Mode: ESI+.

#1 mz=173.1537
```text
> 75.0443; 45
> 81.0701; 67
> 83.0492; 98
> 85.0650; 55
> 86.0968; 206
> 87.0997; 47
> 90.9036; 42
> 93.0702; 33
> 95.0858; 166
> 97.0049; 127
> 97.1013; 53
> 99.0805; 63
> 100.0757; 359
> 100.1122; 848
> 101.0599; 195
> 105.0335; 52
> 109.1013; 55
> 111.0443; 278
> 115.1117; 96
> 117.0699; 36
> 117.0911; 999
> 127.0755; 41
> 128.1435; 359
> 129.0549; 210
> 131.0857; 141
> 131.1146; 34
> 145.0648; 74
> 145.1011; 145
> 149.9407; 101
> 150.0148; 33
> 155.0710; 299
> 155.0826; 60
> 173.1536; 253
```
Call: Losses from the precursor: C4H8 to 117.0911. Small ions: 128.1435 C8H18N+, 117.0911 C6H13O2+, 101.0599 C5H9O2+, 100.1122 C6H14N+, 100.0757 C5H10NO+. No confident formula. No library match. RT = 423 s

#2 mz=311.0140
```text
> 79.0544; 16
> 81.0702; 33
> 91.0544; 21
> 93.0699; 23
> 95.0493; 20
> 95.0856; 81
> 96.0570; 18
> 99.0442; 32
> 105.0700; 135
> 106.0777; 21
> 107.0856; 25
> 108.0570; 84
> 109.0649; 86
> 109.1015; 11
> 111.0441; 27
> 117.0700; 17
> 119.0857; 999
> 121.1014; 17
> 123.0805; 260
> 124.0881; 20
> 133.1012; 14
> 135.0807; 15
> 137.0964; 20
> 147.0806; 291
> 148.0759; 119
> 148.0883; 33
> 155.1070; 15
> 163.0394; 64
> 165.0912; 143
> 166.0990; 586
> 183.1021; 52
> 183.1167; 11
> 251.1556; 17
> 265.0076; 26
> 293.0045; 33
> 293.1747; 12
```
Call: Small ions: 109.0649 C7H9O+, 105.0700 C8H9+, 95.0856 C7H11+. No confident formula. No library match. RT = 424 s

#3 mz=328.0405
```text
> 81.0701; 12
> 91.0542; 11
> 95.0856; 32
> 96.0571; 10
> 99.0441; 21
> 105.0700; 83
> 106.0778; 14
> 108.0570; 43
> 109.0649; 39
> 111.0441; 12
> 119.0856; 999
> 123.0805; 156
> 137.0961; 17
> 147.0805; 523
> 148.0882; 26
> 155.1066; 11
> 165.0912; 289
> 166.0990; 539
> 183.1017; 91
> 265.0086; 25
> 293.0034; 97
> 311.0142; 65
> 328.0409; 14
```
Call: Small ions: 123.0805 C8H11O+, 119.0856 C9H11+, 105.0700 C8H9+. Formula candidates: C14H15ClNO4S+ (100% of fragment height). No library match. RT = 424 s

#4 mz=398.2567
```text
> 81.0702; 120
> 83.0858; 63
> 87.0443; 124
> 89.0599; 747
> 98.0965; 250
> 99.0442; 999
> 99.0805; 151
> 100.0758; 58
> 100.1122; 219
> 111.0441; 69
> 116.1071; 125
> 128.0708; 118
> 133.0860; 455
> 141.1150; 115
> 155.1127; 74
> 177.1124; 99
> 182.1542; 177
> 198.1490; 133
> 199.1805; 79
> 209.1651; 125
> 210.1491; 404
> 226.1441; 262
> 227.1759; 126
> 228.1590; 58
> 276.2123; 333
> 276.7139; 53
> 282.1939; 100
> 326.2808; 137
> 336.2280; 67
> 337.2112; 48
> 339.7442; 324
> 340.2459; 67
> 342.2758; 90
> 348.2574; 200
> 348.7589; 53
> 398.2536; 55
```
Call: Small ions: 133.0860 C6H13O3+, 100.1122 C6H14N+, 99.0442 C5H7O2+, 98.0965 C6H12N+, 89.0599 C4H9O2+. No confident formula. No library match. RT = 425 s

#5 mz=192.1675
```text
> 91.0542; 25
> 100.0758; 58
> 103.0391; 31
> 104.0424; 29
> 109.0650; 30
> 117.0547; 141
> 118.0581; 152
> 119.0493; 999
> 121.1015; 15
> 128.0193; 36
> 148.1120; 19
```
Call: No confident formula. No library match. RT = 426 s

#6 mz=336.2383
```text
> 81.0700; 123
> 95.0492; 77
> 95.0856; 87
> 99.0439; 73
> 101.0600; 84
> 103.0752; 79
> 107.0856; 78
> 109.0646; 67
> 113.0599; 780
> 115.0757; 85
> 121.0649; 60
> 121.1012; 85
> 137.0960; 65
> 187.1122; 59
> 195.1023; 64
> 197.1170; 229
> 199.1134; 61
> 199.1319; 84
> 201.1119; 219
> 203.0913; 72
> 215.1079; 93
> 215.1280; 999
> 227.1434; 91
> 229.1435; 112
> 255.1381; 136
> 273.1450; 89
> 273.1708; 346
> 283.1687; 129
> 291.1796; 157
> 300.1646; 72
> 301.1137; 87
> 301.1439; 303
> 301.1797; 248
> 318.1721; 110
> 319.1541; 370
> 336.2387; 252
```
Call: Losses from the precursor: C2H7N to 291.1796. Ion formula probably C16H34NO6+. This scan alone may not settle the call. Much of the strong signal is not assigned to this ion. RT = 427 s

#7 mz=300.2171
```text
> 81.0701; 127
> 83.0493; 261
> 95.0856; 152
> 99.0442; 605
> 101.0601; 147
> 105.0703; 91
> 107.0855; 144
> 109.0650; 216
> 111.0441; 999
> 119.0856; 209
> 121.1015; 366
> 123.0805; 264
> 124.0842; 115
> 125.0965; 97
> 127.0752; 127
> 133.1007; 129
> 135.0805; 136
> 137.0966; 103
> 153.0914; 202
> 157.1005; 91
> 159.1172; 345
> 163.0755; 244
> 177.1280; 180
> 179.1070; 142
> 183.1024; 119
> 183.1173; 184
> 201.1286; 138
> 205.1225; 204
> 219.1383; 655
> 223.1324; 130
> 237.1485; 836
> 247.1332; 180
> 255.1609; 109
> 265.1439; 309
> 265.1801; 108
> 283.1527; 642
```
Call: Losses from the precursor: H2O + NH3 to 265.1801. Assigned ions: 237.1485 C14H21O3+, 219.1383 C14H19O2+, 111.0441 C6H7O2+, 99.0442 C5H7O2+. C16H30NO4+; most likely C16H26O4 as [M+NH4]+. No structure assigned. Confidence 0.86. RT = 428 s

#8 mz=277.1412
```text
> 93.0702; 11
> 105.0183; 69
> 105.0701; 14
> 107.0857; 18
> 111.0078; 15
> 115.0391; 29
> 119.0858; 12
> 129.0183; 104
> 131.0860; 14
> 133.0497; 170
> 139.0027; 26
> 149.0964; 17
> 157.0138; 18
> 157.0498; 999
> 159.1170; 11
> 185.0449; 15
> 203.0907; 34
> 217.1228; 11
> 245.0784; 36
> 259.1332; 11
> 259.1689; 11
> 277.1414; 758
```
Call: Ion formula probably C14H22NaO4+. This ion alone may not settle the call. Confidence 0.77. RT = 429 s

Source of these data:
Source given for the study: environmental samples
Acquired on: Q Exactive
Study design: Environmental dissolved organic matter (DOM) samples were collected from coral reefs in Mo'orea, Polynesia in 2021, apparently in a diel sampling design.
Material: reef water dissolved organic matter
Setting: coral reef
Dataset: Moorea2021 Diel PearlJam Recharge
Tags: Coral reefs, DOM
